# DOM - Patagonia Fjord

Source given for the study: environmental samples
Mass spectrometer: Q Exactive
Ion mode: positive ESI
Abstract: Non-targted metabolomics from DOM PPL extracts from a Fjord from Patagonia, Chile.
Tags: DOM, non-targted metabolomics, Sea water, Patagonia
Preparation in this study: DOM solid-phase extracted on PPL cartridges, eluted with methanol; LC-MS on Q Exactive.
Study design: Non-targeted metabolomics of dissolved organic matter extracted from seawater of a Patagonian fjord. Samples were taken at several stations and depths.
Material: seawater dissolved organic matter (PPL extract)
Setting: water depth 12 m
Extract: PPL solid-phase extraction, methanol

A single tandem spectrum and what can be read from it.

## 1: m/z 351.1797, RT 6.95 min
Masse 351.178 Int. 100 <C17H28NaO6+ (precursor)>; Masse 99.044 Int. 17 <C5H7O2+>; Masse 109.065 Int. 13 <C7H9O+>; Masse 333.169 Int. 12; Masse 123.081 Int. 12; Masse 95.049 Int. 11 <C6H7O+>; Masse 135.080 Int. 11 <C9H11O+>; Masse 315.196 Int. 11; Masse 165.091 Int. 11 <C10H13O2+>; Masse 145.101 Int. 11 <C11H13+>; Masse 107.086 Int. 10 <C8H11+>; Masse 149.096 Int. 10 <C10H13O+>; Masse 93.070 Int. 10 <C7H9+>; Masse 159.117 Int. 10 <C12H15+>
ID: Ion C17H28NaO6+, likely [M+Na]+ of C17H28O6; structure open.
